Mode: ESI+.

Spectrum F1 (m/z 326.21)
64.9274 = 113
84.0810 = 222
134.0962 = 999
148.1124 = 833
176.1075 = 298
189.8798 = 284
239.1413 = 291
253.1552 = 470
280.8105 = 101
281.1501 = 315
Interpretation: Low-mass fragments fit 148.1124 C10H14N+, 134.0962 C9H12N+, 84.0810 C5H10N+. Possible markers: 84.0810 (lysine or pipecolate immonium). RT 418 s.

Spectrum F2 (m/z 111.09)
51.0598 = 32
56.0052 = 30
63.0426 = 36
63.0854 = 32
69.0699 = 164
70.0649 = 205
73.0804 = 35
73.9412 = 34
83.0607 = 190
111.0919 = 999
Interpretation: Low-mass fragments fit 83.0607 C4H7N2+, 70.0649 C4H8N+, 69.0699 C5H9+. Possible markers: 70.0649 (proline immonium). RT 418 s.

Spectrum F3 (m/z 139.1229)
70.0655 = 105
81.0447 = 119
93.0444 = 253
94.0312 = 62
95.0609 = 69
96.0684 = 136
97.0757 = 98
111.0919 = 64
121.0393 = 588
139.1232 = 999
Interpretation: Low-mass fragments fit 111.0919 C6H11N2+, 97.0757 C5H9N2+, 81.0447 C4H5N2+, 70.0655 C4H8N+. Possible markers: 70.0655 (proline immonium). RT 418 s.

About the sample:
Species: Homo sapiens
MS platform: Q Exactive
Preparation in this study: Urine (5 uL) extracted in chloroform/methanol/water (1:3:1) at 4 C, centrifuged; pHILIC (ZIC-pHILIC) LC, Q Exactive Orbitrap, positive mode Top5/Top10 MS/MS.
Material: urine
Extract: chloroform/methanol/water (1:3:1)
Method: pHILIC, Q Exactive, positive mode MS/MS
Clinical group: resistant hypertension patients
Smoking: Smoker
Project: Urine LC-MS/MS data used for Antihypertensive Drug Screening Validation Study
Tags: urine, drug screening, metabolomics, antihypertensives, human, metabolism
